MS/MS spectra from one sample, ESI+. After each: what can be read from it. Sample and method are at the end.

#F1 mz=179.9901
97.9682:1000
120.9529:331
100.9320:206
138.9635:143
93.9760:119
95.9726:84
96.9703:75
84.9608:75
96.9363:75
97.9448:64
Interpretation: Likely inorganic or metal-containing ion. Estimated probability 0.80. Elutes at 40 s.

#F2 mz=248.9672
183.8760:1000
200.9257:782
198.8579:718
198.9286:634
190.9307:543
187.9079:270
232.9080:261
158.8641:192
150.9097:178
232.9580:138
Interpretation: Likely inorganic or metal-containing ion. Estimated probability 0.65. Elutes at 19 s.

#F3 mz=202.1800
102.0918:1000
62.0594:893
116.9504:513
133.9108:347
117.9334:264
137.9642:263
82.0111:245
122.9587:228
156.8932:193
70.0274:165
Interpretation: Tentatively 4-Hydroxy-1-(2-hydroxyethyl)-2,2,6,6-tetramethylpiperidine, CC1(C)CC(O)CC(C)(C)N1CCO (C11H23NO2, [M+H]+). Some main peaks are unassigned, so the spectrum may be mixed. Elutes at 13 s.

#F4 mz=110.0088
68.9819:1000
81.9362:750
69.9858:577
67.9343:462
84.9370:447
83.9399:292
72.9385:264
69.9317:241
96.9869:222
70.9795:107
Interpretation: Likely inorganic or metal-containing ion. Estimated probability 0.65. Elutes at 10 s.

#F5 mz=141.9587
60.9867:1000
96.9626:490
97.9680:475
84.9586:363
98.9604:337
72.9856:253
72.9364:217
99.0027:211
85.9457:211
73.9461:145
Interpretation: Likely inorganic or metal-containing ion. Estimated probability 0.80. Elutes at 37 s.

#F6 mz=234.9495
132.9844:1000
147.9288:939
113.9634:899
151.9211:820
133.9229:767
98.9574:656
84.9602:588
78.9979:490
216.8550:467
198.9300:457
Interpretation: Likely inorganic or metal-containing ion. Estimated probability 0.65. Elutes at 27 s.

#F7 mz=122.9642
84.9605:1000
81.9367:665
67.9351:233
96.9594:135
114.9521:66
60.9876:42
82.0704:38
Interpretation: Likely inorganic or metal-containing ion. Estimated probability 0.80. Elutes at 11 s.

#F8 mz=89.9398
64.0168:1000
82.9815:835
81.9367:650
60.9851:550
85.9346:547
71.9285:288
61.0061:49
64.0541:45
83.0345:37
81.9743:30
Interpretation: Likely inorganic or metal-containing ion. Estimated probability 0.65. Elutes at 22 s.

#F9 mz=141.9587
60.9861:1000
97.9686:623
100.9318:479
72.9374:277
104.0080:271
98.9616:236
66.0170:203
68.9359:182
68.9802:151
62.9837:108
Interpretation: Likely inorganic or metal-containing ion. Estimated probability 0.80. Elutes at 7 s.

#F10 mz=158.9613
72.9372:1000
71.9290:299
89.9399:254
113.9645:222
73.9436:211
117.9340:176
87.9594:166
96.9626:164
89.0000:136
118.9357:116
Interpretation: Likely inorganic or metal-containing ion. Estimated probability 0.80. Elutes at 5 s.

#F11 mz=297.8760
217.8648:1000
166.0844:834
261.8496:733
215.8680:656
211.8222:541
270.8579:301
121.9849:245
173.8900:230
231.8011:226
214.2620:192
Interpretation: Likely inorganic or metal-containing ion. Estimated probability 0.65. Elutes at 29 s.

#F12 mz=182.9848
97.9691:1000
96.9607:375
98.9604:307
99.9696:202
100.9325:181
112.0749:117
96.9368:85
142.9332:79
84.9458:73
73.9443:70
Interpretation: Likely inorganic or metal-containing ion. Estimated probability 0.80. Elutes at 10 s.

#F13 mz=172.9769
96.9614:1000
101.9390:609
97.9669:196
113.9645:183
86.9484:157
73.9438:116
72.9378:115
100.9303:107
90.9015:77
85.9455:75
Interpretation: Likely inorganic or metal-containing ion. Estimated probability 0.80. Elutes at 38 s.

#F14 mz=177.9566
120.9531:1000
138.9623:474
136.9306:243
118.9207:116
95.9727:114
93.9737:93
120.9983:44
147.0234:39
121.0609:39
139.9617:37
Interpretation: Likely inorganic or metal-containing ion. Estimated probability 0.80. Elutes at 16 s.

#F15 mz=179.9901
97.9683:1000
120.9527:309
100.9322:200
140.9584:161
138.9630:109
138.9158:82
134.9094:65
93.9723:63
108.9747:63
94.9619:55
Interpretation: Likely inorganic or metal-containing ion. Estimated probability 0.80. Elutes at 10 s.

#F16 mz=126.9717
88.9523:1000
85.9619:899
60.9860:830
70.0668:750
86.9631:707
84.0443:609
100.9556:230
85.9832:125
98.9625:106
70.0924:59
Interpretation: Likely inorganic or metal-containing ion. Estimated probability 0.65. Elutes at 38 s.

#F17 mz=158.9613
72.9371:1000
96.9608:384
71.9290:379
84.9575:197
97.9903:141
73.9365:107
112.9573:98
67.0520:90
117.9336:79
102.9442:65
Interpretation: Likely inorganic or metal-containing ion. Estimated probability 0.80. Elutes at 38 s.

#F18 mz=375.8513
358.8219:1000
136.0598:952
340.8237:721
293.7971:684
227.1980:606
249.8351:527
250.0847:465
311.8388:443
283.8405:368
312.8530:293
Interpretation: Likely inorganic or metal-containing ion. Estimated probability 0.65. Elutes at 30 s.

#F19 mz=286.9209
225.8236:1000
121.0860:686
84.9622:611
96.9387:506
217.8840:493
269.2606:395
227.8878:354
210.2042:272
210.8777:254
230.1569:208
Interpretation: Likely inorganic or metal-containing ion. Estimated probability 0.65. Elutes at 35 s.

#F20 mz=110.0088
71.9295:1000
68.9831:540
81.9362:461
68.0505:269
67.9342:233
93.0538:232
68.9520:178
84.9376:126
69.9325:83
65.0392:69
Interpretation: Likely inorganic or metal-containing ion. Estimated probability 0.80. Elutes at 40 s.

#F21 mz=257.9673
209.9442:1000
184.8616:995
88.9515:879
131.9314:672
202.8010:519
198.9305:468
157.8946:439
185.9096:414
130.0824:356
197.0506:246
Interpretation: Likely inorganic or metal-containing ion. Estimated probability 0.65. Elutes at 24 s.

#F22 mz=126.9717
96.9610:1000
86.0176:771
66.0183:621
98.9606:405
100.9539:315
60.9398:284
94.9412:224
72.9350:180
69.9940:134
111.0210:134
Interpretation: Likely inorganic or metal-containing ion. This scan alone may not settle the call. Estimated probability 0.77. Elutes at 8 s.

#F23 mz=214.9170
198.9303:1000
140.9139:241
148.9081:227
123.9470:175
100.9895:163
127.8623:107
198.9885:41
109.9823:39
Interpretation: Likely inorganic or metal-containing ion. Estimated probability 0.65. Elutes at 26 s.

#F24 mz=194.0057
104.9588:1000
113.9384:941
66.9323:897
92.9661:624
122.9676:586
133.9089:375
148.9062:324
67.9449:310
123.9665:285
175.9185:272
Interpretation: Likely inorganic or metal-containing ion. Estimated probability 0.65. Elutes at 21 s.

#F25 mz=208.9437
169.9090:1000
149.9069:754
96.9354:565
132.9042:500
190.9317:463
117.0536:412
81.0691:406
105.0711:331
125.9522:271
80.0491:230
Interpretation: Likely inorganic or metal-containing ion. Estimated probability 0.65. Elutes at 13 s.

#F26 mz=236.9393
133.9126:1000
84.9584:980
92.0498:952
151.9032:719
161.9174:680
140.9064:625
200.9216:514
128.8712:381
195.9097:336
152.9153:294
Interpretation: Likely inorganic or metal-containing ion. Estimated probability 0.65. Elutes at 19 s.

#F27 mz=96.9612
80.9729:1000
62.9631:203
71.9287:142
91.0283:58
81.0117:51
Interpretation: Likely inorganic or metal-containing ion. This scan alone may not settle the call. Estimated probability 0.78. Elutes at 18 s.

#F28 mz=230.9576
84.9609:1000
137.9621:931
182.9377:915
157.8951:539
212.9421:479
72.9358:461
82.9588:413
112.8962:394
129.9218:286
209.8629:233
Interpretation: Likely inorganic or metal-containing ion. Estimated probability 0.65. Elutes at 27 s.

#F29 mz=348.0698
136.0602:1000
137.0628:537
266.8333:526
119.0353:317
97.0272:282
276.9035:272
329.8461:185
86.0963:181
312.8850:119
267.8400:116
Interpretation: Tentatively adenosine 5'-monophosphate, Nc1ncnc2c1ncn2C1OC(COP(=O)(O)O)C(O)C1O or a related isomer (C10H14N5O7P, [M+H]+). Some main peaks are unassigned, so the spectrum may be mixed. Elutes at 22 s.

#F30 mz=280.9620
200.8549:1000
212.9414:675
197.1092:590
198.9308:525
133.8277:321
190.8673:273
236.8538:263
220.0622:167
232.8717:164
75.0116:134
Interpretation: Likely inorganic or metal-containing ion. Estimated probability 0.65. Elutes at 32 s.

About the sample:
Species: Homo sapiens
Mass spectrometer: 6540 Q-TOF LC/MS
Preparation in this study: Intracellular metabolites extracted with cold acetonitrile/water and methanol:ACN:water; HSS T3 C18 reversed-phase UPLC, Agilent 6540 Q-TOF, positive mode, data-dependent MS/MS.
Study design: Human MAIT cells from healthy donors were stimulated for 16 h with cytokines (IL-12/IL-18), anti-CD3/CD28 antibodies or both, and compared with unstimulated cells. The study asks how TCR-dependent and TCR-independent stimulation change the intracellular metabolome.
Time: 16 h
Treatment: IL-12/IL-18 plus anti-CD3/CD28
Material: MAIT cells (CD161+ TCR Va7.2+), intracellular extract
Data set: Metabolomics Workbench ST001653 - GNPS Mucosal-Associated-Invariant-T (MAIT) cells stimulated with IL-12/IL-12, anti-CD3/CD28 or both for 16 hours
